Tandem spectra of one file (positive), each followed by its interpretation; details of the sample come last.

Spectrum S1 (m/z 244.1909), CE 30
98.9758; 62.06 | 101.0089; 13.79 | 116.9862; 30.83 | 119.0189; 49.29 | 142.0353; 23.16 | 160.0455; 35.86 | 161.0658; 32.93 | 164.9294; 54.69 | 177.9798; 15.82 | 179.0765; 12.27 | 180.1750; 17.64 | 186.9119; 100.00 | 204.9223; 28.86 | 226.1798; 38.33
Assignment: C13H26NO3+; most likely C13H25NO3 as [M+H]+. No structure assigned. Some main peaks are unassigned, so the spectrum may be mixed. The spectrum may be mixed. RT = 1.4 min

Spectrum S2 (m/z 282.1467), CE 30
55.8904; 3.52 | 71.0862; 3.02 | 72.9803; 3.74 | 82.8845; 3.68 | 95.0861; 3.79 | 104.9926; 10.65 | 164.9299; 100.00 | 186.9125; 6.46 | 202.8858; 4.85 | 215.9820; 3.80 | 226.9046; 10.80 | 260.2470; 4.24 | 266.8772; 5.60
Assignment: Best ion formula, uncertain: C13H25KNO3+. Another ion of the same compound would help confirm this. Some main peaks are unassigned, so the spectrum may be mixed. The spectrum may be mixed. RT = 1.4 min

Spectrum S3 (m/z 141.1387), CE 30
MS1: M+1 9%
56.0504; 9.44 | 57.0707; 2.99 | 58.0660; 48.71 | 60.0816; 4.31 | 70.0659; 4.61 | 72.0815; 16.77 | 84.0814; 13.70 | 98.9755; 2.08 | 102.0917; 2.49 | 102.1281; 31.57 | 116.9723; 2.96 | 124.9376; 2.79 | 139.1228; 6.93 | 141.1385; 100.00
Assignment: C8H17N2+; most likely C8H16N2 as [M+H]+. No structure assigned. (p = 0.72). RT = 1.4 min.
Assigned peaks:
56.0504 C3H6N+ (loss of C5H11N)
57.0707 C4H9+ (loss of C4H8N2)
58.0660 C3H8N+ (loss of C5H9N)
60.0816 C3H10N+ (loss of C5H7N)
70.0659 C4H8N+ (loss of C4H9N)
72.0815 C4H10N+ (loss of C4H7N)
84.0814 C5H10N+ (loss of C3H7N)
102.1281 C6H16N+ (loss of C2HN)
141.1385 precursor

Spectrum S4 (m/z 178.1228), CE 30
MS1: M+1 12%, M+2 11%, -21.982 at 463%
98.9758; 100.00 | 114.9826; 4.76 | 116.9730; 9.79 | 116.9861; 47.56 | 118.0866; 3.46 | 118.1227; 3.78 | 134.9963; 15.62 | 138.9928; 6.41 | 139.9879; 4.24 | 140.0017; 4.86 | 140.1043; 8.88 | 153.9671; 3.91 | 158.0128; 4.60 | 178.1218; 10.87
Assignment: Best ion formula, uncertain: C11H16NO+. The call may need more than this one scan. Some main peaks are unassigned, so the spectrum may be mixed. RT = 1.5 min

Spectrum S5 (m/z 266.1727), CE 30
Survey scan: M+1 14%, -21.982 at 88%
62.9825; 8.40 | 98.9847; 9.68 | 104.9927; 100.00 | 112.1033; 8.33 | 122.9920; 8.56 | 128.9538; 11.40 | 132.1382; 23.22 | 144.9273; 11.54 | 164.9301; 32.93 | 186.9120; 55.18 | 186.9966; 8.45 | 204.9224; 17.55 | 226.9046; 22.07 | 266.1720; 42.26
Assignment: Best ion formula, uncertain: C13H25NNaO3+. Another ion of the same compound would help confirm this. Some main peaks are unassigned, so the spectrum may be mixed. RT = 1.4 min

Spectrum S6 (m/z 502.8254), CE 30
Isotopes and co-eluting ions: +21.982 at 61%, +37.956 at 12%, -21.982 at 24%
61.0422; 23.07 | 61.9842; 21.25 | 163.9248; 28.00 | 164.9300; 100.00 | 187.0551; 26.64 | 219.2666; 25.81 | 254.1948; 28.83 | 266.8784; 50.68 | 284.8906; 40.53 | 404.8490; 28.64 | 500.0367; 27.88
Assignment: Likely inorganic or metal-containing ion. (p = 0.65). RT = 1.4 min

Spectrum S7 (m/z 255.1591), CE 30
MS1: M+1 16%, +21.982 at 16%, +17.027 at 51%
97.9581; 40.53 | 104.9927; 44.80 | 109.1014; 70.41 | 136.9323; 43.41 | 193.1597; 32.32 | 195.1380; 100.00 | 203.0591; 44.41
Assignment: Best ion formula, uncertain: C14H23O4+. (p = 0.51). RT = 1.5 min.
Chance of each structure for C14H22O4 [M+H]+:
CC(=O)OC1CC2CC(C3CCCCC3)OC2O1 0.13
other 0.87
Assigned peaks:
109.1014 C8H13+
193.1597 C13H21O+ (loss of CH2O3)
195.1380 C12H19O2+ (loss of C2H4O2)

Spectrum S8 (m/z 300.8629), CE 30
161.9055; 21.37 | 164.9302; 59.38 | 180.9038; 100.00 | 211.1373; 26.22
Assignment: Likely inorganic or metal-containing ion. (p = 0.65) The spectrum may be mixed. RT = 1.4 min

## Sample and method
Source: Homo sapiens
Acquired on: Thermo Q Exactive Orbitrap
Strain: mobilized peripheral blood CD34+ cells
Material: cultured cells
Sample metadata: group: mPB-CD34+; chromatography: Reversed phase; ACQUITY UPLC HSS T3 (150 x 2.1mm,1.8um)
Title: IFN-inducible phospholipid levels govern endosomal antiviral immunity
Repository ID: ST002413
